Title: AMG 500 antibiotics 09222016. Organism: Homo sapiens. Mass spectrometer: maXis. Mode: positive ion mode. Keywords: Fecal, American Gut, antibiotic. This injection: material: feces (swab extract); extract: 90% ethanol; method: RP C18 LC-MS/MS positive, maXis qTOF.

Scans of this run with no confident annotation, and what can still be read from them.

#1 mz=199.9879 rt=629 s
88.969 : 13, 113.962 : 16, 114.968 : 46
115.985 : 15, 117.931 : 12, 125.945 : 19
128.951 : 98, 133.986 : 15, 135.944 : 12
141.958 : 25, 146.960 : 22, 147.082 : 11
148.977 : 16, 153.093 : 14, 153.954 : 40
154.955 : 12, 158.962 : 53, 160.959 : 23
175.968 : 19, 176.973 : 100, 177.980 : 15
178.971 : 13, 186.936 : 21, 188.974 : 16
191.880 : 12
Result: Reads as inorganic or metal-containing ion. (p = 0.65)

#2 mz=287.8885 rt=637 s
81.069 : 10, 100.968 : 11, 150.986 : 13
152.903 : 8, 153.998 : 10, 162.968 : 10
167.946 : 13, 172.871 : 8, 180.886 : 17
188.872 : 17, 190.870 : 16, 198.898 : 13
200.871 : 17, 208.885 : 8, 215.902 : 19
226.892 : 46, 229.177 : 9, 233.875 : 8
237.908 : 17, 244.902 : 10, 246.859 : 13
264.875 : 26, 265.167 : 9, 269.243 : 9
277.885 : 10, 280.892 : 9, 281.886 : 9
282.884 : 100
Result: Reads as inorganic or metal-containing ion. (p = 0.65)

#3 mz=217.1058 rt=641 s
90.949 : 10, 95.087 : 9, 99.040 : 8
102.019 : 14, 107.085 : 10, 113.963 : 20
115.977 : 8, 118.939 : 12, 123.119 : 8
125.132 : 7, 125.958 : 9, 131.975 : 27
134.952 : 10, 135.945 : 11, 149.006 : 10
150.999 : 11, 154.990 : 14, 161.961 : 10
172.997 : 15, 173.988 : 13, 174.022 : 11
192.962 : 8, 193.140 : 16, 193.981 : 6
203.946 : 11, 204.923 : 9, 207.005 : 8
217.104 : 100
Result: Small ions: 107.085 C8H11+. No formula scored well. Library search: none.

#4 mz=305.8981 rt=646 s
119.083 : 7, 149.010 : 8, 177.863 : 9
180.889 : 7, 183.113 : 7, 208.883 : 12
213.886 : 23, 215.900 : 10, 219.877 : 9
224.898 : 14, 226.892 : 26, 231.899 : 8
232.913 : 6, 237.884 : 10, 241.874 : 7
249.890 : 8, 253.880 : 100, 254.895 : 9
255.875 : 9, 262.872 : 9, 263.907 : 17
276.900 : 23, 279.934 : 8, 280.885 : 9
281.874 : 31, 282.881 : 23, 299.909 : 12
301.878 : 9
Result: Reads as inorganic or metal-containing ion. (p = 0.65)

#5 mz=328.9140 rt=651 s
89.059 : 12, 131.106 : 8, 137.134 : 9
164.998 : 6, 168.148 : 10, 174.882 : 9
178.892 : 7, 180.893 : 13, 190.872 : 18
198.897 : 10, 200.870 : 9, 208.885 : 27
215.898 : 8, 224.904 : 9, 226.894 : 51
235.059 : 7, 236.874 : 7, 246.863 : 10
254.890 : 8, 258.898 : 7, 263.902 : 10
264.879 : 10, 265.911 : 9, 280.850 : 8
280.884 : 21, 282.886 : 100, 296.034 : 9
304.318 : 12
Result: Reads as inorganic or metal-containing ion. (p = 0.65)

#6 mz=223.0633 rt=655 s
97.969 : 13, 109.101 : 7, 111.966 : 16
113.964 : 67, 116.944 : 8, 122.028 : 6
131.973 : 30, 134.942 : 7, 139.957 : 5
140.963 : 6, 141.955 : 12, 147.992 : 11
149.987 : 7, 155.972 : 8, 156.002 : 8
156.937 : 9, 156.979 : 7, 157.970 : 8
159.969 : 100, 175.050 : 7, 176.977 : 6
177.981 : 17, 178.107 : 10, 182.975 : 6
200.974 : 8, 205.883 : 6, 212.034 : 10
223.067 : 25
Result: Reads as inorganic or metal-containing ion. (p = 0.80)

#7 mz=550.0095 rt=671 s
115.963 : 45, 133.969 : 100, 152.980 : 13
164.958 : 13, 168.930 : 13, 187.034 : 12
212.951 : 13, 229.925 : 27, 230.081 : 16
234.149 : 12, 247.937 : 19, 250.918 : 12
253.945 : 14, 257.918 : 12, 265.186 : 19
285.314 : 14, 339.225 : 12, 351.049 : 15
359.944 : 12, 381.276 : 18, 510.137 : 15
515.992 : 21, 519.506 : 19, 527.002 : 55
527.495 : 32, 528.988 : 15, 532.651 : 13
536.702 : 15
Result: Reads as inorganic or metal-containing ion. A better scan would help confirm this. (p = 0.68)

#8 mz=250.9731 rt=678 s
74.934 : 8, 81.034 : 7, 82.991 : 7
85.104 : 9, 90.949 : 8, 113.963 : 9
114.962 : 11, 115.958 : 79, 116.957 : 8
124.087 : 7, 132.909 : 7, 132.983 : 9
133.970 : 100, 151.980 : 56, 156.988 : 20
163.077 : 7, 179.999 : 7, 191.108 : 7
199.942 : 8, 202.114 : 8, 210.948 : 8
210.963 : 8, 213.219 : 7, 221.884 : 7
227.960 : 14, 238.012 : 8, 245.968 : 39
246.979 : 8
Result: Reads as inorganic or metal-containing ion. (p = 0.80)

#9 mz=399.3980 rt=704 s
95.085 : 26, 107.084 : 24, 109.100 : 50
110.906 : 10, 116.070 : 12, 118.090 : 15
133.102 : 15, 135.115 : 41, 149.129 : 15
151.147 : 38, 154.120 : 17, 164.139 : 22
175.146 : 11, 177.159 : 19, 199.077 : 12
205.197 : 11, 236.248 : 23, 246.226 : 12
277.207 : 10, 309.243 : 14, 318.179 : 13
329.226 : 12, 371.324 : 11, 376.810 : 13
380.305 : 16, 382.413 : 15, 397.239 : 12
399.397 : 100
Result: Small ions: 164.139 C6H18N3O2+, 116.070 C5H10NO2+, 109.100 C8H13+, 95.085 C7H11+. No formula scored well. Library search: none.

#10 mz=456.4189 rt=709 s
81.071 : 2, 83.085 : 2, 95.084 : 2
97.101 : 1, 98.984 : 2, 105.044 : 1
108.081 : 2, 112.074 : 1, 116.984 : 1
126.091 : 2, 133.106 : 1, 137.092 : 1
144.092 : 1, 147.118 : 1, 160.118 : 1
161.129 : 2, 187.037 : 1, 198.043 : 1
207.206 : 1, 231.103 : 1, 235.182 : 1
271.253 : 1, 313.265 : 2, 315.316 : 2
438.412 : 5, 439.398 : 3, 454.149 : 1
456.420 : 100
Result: Best ion formula, uncertain: C31H54NO+. A better scan would help confirm this.

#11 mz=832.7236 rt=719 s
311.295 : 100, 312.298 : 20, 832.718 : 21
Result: Best ion formula, uncertain: C48H98NO9+. A better scan would help confirm this.

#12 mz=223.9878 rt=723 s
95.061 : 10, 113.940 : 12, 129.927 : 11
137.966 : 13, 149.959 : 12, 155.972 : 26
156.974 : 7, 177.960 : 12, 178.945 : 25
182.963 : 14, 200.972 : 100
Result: Reads as inorganic or metal-containing ion. (p = 0.65)

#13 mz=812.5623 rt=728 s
308.292 : 4, 311.294 : 22 "C20H39O2+", 312.301 : 6
326.304 : 6 "C20H40NO2+", 534.518 : 6, 552.536 : 100
553.535 : 34, 554.534 : 4
Result: Best ion formula, uncertain: C41H83NO12P+. A better scan would help confirm this. (p = 0.80)

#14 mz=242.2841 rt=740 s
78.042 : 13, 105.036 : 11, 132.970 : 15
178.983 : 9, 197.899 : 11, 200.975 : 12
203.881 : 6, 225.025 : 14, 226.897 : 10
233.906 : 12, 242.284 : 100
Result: Best ion formula, uncertain: C16H36N+.

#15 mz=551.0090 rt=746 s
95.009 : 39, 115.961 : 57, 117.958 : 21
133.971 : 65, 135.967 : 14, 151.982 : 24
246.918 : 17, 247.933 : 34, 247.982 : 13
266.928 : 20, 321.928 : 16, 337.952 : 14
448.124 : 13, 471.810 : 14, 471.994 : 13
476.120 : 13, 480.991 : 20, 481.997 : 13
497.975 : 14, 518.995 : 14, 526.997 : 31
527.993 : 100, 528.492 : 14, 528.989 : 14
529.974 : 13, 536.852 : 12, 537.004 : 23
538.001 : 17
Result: Reads as inorganic or metal-containing ion. (p = 0.65)

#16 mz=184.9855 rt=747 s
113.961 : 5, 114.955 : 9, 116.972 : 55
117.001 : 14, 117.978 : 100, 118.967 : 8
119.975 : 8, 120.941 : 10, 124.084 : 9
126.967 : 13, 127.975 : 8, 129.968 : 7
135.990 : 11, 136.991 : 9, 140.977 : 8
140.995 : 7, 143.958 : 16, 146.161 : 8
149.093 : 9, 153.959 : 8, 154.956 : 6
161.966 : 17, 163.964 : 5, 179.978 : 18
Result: Reads as inorganic or metal-containing ion. (p = 0.80)

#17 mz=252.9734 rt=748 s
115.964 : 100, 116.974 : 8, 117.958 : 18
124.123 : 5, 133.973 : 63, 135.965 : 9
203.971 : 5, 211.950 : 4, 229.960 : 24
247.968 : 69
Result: Reads as inorganic or metal-containing ion. (p = 0.80)

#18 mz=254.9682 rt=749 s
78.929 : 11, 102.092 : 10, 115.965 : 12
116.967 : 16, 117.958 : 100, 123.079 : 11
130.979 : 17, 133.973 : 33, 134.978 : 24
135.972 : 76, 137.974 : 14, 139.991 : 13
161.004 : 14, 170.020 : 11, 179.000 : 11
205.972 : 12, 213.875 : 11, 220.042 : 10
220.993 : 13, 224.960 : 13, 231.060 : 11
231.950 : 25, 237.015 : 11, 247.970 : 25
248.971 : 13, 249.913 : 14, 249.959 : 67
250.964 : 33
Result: Reads as inorganic or metal-containing ion. (p = 0.65)

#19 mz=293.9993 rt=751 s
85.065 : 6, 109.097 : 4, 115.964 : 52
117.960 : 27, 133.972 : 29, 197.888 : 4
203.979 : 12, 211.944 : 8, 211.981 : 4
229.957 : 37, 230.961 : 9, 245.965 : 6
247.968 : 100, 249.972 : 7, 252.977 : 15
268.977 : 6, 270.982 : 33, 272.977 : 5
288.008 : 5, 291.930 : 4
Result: Reads as inorganic or metal-containing ion. (p = 0.80)
